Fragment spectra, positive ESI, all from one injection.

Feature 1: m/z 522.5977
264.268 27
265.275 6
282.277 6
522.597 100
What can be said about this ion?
Tentative composition C36H76N+. A better scan would help confirm this. RT = 11.4 min

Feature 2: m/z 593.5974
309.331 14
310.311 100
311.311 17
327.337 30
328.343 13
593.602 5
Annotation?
Likely CCCCCCCCCCCCCCCCCC(=O)NCCNC(=O)CCCCCCCCCCCCCCCCC or a close isomer (C38H76N2O2, [M+H]+). Class: Fatty Acyls. RT = 12.0 min.
Chance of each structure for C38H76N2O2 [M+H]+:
  CCCCCCCCCCCCCCCCCC(=O)NCCNC(=O)CCCCCCCCCCCCCCCCC 0.75
  other 0.25

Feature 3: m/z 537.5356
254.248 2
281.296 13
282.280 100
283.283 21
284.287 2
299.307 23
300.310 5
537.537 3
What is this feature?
Assigned ions: 299.307 C18H39N2O+, 282.280 C18H36NO+, 281.296 C18H37N2+. [M+H]+ of C34H68N2O2; a weak lead is N-[2-(hexadecanoylamino)ethyl]hexadecanamide, CCCCCCCCCCCCCCCC(=O)NCCNC(=O)CCCCCCCCCCCCCCC or something close to it. Class: Fatty Acyls. RT = 12.0 min.
Chance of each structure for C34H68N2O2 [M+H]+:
  N-[2-(hexadecanoylamino)ethyl]hexadecanamide, CCCCCCCCCCCCCCCC(=O)NCCNC(=O)CCCCCCCCCCCCCCC 0.68
  other 0.32

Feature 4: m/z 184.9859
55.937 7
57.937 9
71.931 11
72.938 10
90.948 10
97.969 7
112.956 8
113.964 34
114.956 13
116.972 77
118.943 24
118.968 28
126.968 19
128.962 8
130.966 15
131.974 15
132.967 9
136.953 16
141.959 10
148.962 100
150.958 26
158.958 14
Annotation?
Reads as inorganic or metal-containing ion. RT = 13.3 min

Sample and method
Source given for the study: food metagenome
Acquired on: maXis
Preparation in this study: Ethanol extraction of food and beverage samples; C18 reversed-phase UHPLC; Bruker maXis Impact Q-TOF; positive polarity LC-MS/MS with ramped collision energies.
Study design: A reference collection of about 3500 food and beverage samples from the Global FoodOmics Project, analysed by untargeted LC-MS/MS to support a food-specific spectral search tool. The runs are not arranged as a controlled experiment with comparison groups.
Material: food and beverage
Extract: ethanol
Method: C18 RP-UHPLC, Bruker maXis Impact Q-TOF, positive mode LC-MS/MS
Data set: Global Foodomics dataset 3500
